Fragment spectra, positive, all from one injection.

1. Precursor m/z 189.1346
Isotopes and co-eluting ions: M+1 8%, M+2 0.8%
189.1351:15 precursor; 172.1087:6 C7H14N3O2+ (NH3 lost); 130.0867:20 C6H12NO2+ (CH5N3 lost); 130.0502:2; 112.0871:3; 84.0448:8 C4H6NO+; 70.0655:100 C4H8N+; 60.0560:28
Likely Arginine methyl ester, COC(=O)C(N)CCCN=C(N)N or a close isomer (C7H16N4O2, [M+H]+). Likely class: Carboxylic acids and derivatives. Estimated probability 0.82. RT = 6.2 min Collision energy 35.

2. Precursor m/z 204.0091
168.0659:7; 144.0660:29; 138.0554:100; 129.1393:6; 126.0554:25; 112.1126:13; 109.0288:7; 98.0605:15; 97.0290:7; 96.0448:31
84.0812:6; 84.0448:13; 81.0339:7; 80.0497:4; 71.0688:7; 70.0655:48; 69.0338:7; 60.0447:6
The ion is C5H11KNO3S+. This ion alone may not settle the call. Some main peaks are unassigned, so the spectrum may be mixed. The spectrum may be mixed. RT = 6.3 min Collision energy 35.

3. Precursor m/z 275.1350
275.1359:13 precursor; 175.1196:5 C6H15N4O2+; 130.0977:2; 117.0912:4; 116.0711:3; 112.0872:3; 85.1016:32 C6H13+; 71.0859:40 C5H11+; 70.0655:10 C4H8N+; 69.0701:3
59.0495:100 C3H7O+; 57.0702:45 C4H9+; 55.0545:2
Ion C10H19N4O5+, likely [M+H]+ of C10H18N4O5; structure open. A better scan would help confirm this. Estimated probability 0.93. The spectrum may be mixed. RT = 6.3 min Collision energy 35.

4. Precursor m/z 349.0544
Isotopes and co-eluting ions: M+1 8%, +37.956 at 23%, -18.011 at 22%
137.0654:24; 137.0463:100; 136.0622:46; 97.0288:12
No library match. No formula scored well. RT = 6.3 min Collision energy 35.

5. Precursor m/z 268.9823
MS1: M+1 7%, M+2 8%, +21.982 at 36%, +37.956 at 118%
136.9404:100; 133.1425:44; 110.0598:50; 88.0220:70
Ion formula probably C5H11KO8P+. This ion alone may not settle the call. Some main peaks are unassigned, so the spectrum may be mixed. RT = 6.3 min Collision energy 35.

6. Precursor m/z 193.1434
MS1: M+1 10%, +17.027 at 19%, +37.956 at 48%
162.6802:3; 147.7744:3; 136.7463:3; 102.3323:3; 98.3691:4; 62.8033:4; 61.5068:3; 61.3288:3; 59.0495:100 C3H7O+; 57.0337:5 C3H5O+
53.1548:4
Ion C9H21O4+, likely [M+H]+ of C9H20O4; structure open. Estimated probability 0.97. RT = 6.3 min Collision energy 35.
Structure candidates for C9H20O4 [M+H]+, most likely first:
  0.19 2-[2-(2-hydroxypropoxy)propoxy]propan-1-ol, CC(O)COC(C)COC(C)CO
  0.10 1-[2-(2-hydroxypropoxy)propoxy]propan-2-ol, CC(O)COCC(C)OCC(C)O
  0.07 3-[3-(3-hydroxypropoxy)propoxy]propan-1-ol, OCCCOCCCOCCCO
  0.64 not listed

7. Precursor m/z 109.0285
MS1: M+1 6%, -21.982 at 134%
109.0287:20 precursor; 107.0912:11; 81.0339:100 C5H5O+ (CO lost); 65.0031:11 C4HO+ (C2H4O lost); 56.0170:10; 53.0389:77 C4H5+ (C2O2 lost)
Ion C6H5O2+, likely [M+H]+ of C6H4O2; structure open. Estimated probability 0.72. RT = 6.3 min Collision energy 35.
Structure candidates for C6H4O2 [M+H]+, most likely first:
  0.07 5-oxocyclopenta-1,3-diene-1-carbaldehyde, O=CC1=CC=CC1=O
  0.04 1,2-Benzoquinone, O=C1C=CC=CC1=O
  0.89 not listed

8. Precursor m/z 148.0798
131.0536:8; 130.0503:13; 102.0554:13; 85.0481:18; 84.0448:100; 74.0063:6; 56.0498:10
[M+H]+ of C5H10N2O3, probably Glutamine, NC(=O)CCC(N)C(=O)O. Likely class: Carboxylic acids and derivatives. The selected precursor is its M+1 isotope peak. Estimated probability 0.85. The spectrum may be mixed. RT = 6.3 min Collision energy 35.

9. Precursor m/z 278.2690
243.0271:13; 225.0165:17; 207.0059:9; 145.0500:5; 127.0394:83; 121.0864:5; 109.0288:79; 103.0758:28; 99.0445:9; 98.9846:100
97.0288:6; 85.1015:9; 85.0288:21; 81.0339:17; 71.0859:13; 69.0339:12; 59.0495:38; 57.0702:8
Ion formula probably C15H36NO3+. The spectrum may be mixed. RT = 6.3 min Collision energy 35.

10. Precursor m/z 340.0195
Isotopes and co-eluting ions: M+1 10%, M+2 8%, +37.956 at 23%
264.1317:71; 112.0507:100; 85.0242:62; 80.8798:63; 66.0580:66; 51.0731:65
Ion formula probably C8H16KNO9P+. This ion alone may not settle the call. Some main peaks are unassigned, so the spectrum may be mixed. RT = 6.3 min Collision energy 35.

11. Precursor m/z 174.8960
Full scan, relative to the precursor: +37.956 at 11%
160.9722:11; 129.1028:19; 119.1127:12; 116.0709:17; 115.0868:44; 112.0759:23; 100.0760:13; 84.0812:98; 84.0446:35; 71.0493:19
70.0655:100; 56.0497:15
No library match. No formula scored well. RT = 6.3 min Collision energy 35.

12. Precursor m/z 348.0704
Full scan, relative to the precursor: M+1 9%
348.0716:6 precursor; 136.0623:100 C5H6N5+; 97.0289:6 C5H5O2+
Likely adenosine 5'-monophosphate, Nc1ncnc2c1ncn2C1OC(COP(=O)(O)O)C(O)C1O or a close isomer (C10H14N5O7P, [M+H]+). Estimated probability 0.81. RT = 6.4 min Collision energy 35.
Structure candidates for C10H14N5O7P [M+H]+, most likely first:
  0.48 adenosine 5'-monophosphate, Nc1ncnc2c1ncn2C1OC(COP(=O)(O)O)C(O)C1O
  0.11 2'-Adenylic acid, Nc1ncnc2c1ncn2C1OC(CO)C(O)C1OP(=O)(O)O
  0.04 3'-AMP, Nc1ncnc2c1ncn2C1OC(CO)C(OP(=O)(O)O)C1O
  0.37 not listed

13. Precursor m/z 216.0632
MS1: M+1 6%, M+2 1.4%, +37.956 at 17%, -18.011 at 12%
216.0638:9 precursor; 198.0531:16 C5H13NO5P+ (H2O lost); 173.0215:18 C3H10O6P+ (C2H5N lost); 98.9846:50 H4O4P+; 62.0604:100 C2H8NO+
[M+H]+ of C5H14NO6P, probably glycerol-3-phosphoethanolamine, NCCOP(=O)(O)OCC(O)CO. Estimated probability 0.87. RT = 6.4 min Collision energy 35.
Structure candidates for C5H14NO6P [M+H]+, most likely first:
  0.87 glycerol-3-phosphoethanolamine, NCCOP(=O)(O)OCC(O)CO
  0.13 not listed

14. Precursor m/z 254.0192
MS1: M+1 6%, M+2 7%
254.0199:100 precursor; 210.9771:73 C3H9KO6P+ (C2H5N lost); 127.8381:10; 104.0820:9; 87.0949:9; 78.0297:8; 50.9670:10
[M+K]+ of C5H14NO6P, probably glycerol-3-phosphoethanolamine, NCCOP(=O)(O)OCC(O)CO. This ion alone may not settle the call. Estimated probability 0.81. RT = 6.4 min Collision energy 35.

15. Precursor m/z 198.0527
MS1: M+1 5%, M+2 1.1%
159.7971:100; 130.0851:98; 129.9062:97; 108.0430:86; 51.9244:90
The ion is C5H13NO5P+. This ion alone may not settle the call. Some main peaks are unassigned, so the spectrum may be mixed. RT = 6.4 min Collision energy 35.

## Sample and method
Species: Vibrio cholerae
MS platform: Thermo Fusion Orbitrap
Run details: method: hilic pos; strain: N16961 background; material: bacterial cells
Study: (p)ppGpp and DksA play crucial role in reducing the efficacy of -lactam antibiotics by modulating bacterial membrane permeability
